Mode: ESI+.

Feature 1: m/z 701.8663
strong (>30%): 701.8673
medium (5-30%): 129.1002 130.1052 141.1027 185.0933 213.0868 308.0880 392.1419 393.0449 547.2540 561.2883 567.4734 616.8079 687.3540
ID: Low-mass fragments fit 141.1027 C7H13N2O+. Retention time: 4.1 min.

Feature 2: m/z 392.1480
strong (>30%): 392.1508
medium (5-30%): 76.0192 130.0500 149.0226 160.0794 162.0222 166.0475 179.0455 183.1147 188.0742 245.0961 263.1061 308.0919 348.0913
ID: Mass differences fit C5H7NO3 to 263.1061. Low-mass fragments fit 130.0500 C5H8NO3+. Retention time: 4.2 min.

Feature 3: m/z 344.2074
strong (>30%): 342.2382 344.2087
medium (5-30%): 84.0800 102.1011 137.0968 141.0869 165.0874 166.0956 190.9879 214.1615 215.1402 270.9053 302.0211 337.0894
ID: Low-mass fragments fit 102.1011 C4H12N3+, 84.0800 C5H10N+. Possible markers: 84.0800 (lysine or pipecolate immonium). Retention time: 4.3 min.

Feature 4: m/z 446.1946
strong (>30%): 179.0472 [C5H11N2O3S+] 308.0918
medium (5-30%): 76.0210 [C2H6NS+] 116.0684 130.0515 [C8H6N2+•] 139.1164 142.0274 155.0779 161.1199 [C11H15N+•] 175.1027 266.0498 308.1389 [C18H18N3O2+] 319.1497 [C13H23N2O7+] 405.8007
ID: Tentative composition C19H32N3O7S+. This ion alone may not settle the call. Retention time: 4.4 min.

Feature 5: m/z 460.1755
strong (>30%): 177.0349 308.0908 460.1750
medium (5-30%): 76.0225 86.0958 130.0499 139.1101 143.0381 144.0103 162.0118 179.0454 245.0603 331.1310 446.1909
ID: Mass differences fit C5H7NO3 to 331.1310. Low-mass fragments fit 130.0499 C5H8NO3+, 86.0958 C5H12N+. Possible markers: 86.0958 (leucine or isoleucine immonium). Retention time: 4.4 min.

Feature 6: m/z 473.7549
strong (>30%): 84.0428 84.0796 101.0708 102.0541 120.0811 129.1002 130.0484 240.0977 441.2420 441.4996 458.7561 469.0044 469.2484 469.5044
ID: Low-mass fragments fit 120.0811 C8H10N+, 102.0541 C4H8NO2+, 101.0708 C4H9N2O+, 84.0796 C5H10N+. Possible markers: 120.0811 (phenylalanine immonium), 84.0796 (lysine or pipecolate immonium). Retention time: 4.5 min.

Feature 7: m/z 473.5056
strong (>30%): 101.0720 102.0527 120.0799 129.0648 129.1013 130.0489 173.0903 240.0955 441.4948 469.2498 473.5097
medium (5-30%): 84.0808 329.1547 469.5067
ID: Low-mass fragments fit 130.0489 C5H8NO3+, 129.0648 C5H9N2O2+, 120.0799 C8H10N+, 84.0808 C5H10N+. Possible markers: 120.0799 (phenylalanine immonium), 84.0808 (lysine or pipecolate immonium). Retention time: 4.5 min.

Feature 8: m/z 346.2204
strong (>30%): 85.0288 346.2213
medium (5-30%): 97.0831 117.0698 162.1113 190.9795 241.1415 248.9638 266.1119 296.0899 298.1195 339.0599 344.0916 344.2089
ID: Low-mass fragments fit 117.0698 C9H9+, 85.0288 C4H5O2+. Retention time: 4.5 min.

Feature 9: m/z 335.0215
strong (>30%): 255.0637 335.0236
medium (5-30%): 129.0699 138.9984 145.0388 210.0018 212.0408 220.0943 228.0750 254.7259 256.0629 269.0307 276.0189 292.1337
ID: Mass differences fit SO3 to 255.0637. Low-mass fragments fit 129.0699 C10H9+. Retention time: 4.7 min.

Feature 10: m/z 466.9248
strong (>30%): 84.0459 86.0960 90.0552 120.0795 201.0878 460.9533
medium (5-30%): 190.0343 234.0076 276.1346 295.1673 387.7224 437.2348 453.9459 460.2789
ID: Low-mass fragments fit 90.0552 C3H8NO2+, 86.0960 C5H12N+. Possible markers: 86.0960 (leucine or isoleucine immonium). Retention time: 4.7 min.

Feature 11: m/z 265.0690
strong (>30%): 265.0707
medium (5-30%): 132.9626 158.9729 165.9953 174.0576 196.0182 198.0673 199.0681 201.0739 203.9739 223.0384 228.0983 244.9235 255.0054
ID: Composition C12H10N4NaO2+; not identified further. This ion alone may not settle the call. Retention time: 4.7 min.

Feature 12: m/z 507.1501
strong (>30%): 265.0697 266.0755
medium (5-30%): 76.0201 86.0962 120.0790 [C6H11NNa+] 163.0737 199.0806 243.0880 267.0770 333.1164 [C14H14N8NaO+] 369.1550 383.2025 400.1805 441.6728
ID: [2M+Na]+ of C12H10N4O2, probably lumichrome, Cc1cc2nc3[nH]c(=O)[nH]c(=O)c3nc2cc1C. Class: Pteridines and derivatives. This ion alone may not settle the call. Retention time: 4.7 min.

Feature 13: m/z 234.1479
strong (>30%): 201.1151 [C13H15NO+•] 216.1377 [C14H18NO+ (H2O lost)] 234.1471 [precursor]
medium (5-30%): 161.0086 162.0019 172.0608 173.0837 [C11H11NO+•] 186.0922 187.0925 188.1024 202.1218 [C13H16NO+ (CH4O lost)] 205.0251 217.1394 223.0655
ID: Tentative composition C14H20NO2+. A better scan would help confirm this. Retention time: 4.8 min.

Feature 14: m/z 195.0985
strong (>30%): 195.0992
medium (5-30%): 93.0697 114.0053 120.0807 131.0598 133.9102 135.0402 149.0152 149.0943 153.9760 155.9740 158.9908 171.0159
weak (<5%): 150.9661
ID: Low-mass fragments fit 120.0807 C8H10N+. Possible markers: 120.0807 (phenylalanine immonium). Retention time: 4.8 min.

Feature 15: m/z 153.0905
strong (>30%): 111.0439 [C6H7O2+ (C3H6 lost)] 153.0912 [precursor]
medium (5-30%): 87.8687 93.0685 [C7H9+ (C2H4O2 lost)] 97.9919 110.9756 115.0048 125.1014 128.9829 132.0249 142.9668
ID: C9H13O2+; most likely C9H12O2 as [M+H]+. No structure assigned. Retention time: 4.9 min.
Structure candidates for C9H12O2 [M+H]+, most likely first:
- 4-propan-2-yloxyphenol, CC(C)Oc1ccc(O)cc1, p=0.20
- 2-Isopropoxyphenol, CC(C)Oc1ccccc1O, p=0.15
- cyclopropyl(3,4-dihydro-2H-pyran-5-yl)methanone, O=C(C1=COCCC1)C1CC1, p=0.10
- none of these, p=0.55

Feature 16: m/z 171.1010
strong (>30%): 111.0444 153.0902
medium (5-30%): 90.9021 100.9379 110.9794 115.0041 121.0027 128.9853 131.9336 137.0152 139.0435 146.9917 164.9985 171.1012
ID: Composition C9H15O3+; not identified further. Retention time: 4.9 min.

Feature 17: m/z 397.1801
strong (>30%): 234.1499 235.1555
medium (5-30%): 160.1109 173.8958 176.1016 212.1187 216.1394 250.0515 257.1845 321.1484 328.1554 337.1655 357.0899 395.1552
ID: Low-mass fragments fit 160.1109 C11H14N+. Retention time: 4.9 min.

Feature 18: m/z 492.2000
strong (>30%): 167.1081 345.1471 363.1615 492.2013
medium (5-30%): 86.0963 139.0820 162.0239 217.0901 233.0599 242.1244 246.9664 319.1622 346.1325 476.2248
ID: Low-mass fragments fit 86.0963 C5H12N+. Possible markers: 86.0963 (leucine or isoleucine immonium). Retention time: 4.9 min.

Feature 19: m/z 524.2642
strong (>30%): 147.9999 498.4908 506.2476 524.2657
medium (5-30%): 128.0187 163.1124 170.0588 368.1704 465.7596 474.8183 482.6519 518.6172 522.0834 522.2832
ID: Tentative composition C25H43NNaO7S+. Retention time: 5.0 min.

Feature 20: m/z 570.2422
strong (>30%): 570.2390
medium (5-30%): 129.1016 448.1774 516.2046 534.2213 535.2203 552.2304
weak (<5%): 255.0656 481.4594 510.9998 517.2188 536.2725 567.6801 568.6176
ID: Mass differences fit H2O to 552.2304, 2 H2O to 534.2213. Retention time: 5.2 min.

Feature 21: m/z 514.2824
strong (>30%): 460.2516 [C26H38NO4S+ (3 H2O lost)] 462.2669 478.2645 496.2739 [C26H42NO6S+ (H2O lost)] 514.2789 [precursor]
medium (5-30%): 126.0191 [C5H4NO3+] 129.1024 195.1087 208.0639 [C7H14NO4S+] 211.1465 [C16H19+] 317.2334 [C20H31NO2+•] 335.2339 [C24H31O+] 353.2476 497.2739
ID: C26H44NO7S+; most likely C26H43NO7S as [M+H]+. No structure assigned. Class: Steroids and steroid derivatives. Retention time: 5.2 min.
Structure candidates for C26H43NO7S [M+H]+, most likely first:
- 7-oxo-taurodeoxycholate, CC(CCC(=O)NCCS(=O)(=O)O)C1CCC2C3C(=O)CC4CC(O)CCC4(C)C3CC(O)C12C, p=0.18
- none of these, p=0.82

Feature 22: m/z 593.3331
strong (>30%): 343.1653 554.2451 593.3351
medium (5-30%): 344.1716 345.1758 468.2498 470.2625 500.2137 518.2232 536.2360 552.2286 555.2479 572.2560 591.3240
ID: C33H45N4O6+; most likely C33H44N4O6 as [M+H]+. No structure assigned. Some main peaks are unassigned, so the spectrum may be mixed. Retention time: 5.5 min.

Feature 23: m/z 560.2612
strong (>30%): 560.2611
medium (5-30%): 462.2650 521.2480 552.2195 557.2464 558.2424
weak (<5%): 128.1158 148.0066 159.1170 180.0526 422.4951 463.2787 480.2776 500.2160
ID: Low-mass fragments fit 159.1170 C12H15+. Retention time: 5.5 min.

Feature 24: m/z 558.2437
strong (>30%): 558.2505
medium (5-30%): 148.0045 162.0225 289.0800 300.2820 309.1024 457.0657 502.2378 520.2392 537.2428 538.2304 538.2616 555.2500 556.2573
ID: Unknown. Retention time: 5.6 min.

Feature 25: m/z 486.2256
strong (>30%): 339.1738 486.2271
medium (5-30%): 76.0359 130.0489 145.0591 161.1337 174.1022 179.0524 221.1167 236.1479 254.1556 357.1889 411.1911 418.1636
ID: Mass differences fit C5H8 to 418.1636, C2H5NO2 to 411.1911. Low-mass fragments fit 130.0489 C5H8NO3+. Retention time: 5.7 min.

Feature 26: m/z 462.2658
strong (>30%): 337.2528 462.2675 [precursor]
medium (5-30%): 126.0221 [C2H8NO3S+] 128.0169 [C5H6NOS+] 157.1034 [C9H17S+] 185.1313 [C14H17+] 199.1477 [C15H19+] 201.1637 [C15H21+] 208.0618 [C7H14NO4S+] 213.1690 215.1860 227.1414 [C16H19O+] 338.2570 430.2946 [C26H40NO4+ (S lost)]
ID: Tentative composition C26H40NO4S+. Retention time: 5.9 min.

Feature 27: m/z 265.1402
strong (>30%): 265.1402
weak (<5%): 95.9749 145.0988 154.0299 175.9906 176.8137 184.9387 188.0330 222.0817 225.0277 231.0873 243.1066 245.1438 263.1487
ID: Composition C13H22NaO4+; not identified further. This ion alone may not settle the call. Retention time: 6.0 min.

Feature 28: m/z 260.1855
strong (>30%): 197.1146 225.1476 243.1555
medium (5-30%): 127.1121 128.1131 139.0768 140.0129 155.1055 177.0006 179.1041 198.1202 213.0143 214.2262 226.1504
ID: Composition C13H26NO4+; not identified further. Some main peaks are unassigned, so the spectrum may be mixed. Retention time: 6.0 min.

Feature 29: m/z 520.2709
strong (>30%): 148.0028 520.2698 [precursor]
medium (5-30%): 463.2656 464.2757 [C24H43NNaO4S+ (C2O2 lost)] 482.2825 486.2754 499.2900
weak (<5%): 126.0039 [CH4NO6+] 149.9988 [C5H5NNaOS+] 161.1351 [C9H21S+] 208.0630 [C7H14NO4S+] 498.4832 504.2740 518.2354
ID: Tentative composition C26H43NNaO6S+. This ion alone may not settle the call. Retention time: 6.1 min.

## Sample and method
Species: Mus musculus
MS platform: maXis
Health: autism spectrum disorder model
Study: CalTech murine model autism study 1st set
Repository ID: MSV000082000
